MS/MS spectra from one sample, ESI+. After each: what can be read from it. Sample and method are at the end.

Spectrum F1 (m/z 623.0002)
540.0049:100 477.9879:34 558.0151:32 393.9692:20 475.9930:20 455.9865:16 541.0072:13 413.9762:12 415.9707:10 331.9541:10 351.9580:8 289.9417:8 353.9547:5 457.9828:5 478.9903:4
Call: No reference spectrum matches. Formula candidates: C21H19O18S2+ 0.09. Elutes at 509 s.

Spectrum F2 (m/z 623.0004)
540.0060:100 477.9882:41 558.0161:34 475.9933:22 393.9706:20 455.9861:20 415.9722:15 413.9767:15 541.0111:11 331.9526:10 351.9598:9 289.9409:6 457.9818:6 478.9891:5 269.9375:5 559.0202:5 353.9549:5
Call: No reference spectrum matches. Formula candidates: C21H19O18S2+ 0.09. Elutes at 352 s.

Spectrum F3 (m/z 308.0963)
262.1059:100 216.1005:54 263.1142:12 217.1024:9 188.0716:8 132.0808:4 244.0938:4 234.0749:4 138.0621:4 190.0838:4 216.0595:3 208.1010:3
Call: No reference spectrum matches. Formula candidates: C15H18NO4S+ 0.51. Top candidate: [M+H]+ of C15H17NO4S. If C15H18NO4S+: peaks explained: 262.1059 C14H16NO4+, 216.1005 C13H14NO2+, 188.0716 C11H10NO2+, 132.0808 C9H10N+. Elutes at 517 s.

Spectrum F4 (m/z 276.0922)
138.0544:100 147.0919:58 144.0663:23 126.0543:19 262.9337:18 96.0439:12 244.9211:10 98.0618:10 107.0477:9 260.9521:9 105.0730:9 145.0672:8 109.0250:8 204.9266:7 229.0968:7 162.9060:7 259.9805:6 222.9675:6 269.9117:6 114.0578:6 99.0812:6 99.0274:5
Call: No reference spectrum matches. No formula scored well. Small ions: 98.0618 C5H8NO+. Elutes at 482 s.

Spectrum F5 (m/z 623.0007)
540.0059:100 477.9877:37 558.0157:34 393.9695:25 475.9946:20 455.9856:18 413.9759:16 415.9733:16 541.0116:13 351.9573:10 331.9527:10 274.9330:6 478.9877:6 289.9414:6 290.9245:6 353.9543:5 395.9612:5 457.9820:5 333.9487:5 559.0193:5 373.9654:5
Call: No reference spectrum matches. Formula candidates: C21H19O18S2+ 0.11. Elutes at 224 s.

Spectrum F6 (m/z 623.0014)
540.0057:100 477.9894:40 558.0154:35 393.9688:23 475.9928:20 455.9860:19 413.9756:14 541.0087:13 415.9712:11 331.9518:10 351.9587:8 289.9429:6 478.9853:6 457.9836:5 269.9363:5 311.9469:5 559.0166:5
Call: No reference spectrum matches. Formula candidates: C21H19O18S2+ 0.10. Elutes at 3 s.

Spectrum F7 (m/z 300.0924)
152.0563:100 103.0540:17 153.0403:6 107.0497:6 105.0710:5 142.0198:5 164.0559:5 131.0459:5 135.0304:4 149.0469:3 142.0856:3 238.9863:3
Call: Ion formula probably C10H14N5O6+. Elutes at 511 s.
Ranked candidates for C10H13N5O6 [M+H]+: Nc1nc2c(ncn2C2OC(CO)C(O)C2(O)O)c(=O)[nH]1, p=0.15; Nc1nc2c(ncn2C2OC(COO)C(O)C2O)c(=O)[nH]1, p=0.12; Nc1nc2c(ncn2C2(O)OC(CO)C(O)C2O)c(=O)[nH]1, p=0.10; Nc1nc2c(ncn2C2OC(CO)C(O)(O)C2O)c(=O)[nH]1, p=0.05; not listed, p=0.58
Assigned peaks: m/z 107.0497 C7H7O+; m/z 131.0459 C4H7N2O3+

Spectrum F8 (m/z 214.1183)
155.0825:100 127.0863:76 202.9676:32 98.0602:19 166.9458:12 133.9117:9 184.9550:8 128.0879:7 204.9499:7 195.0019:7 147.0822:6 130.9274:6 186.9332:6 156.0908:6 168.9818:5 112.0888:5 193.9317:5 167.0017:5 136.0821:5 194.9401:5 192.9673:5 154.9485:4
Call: Ion formula probably C9H16N3O3+. Elutes at 70 s.
Assigned peaks: m/z 98.0602 C5H8NO+; m/z 127.0863 C6H11N2O+; m/z 155.0825 C7H11N2O2+

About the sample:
Organism listed for the study: Colostethus panamansis
Mass spectrometer: maXis
Study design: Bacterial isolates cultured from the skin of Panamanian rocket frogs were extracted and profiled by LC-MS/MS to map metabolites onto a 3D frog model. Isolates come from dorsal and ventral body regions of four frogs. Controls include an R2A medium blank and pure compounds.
Run details: medium: R2A broth; extract: ethyl acetate; setting: ventral skin
Title: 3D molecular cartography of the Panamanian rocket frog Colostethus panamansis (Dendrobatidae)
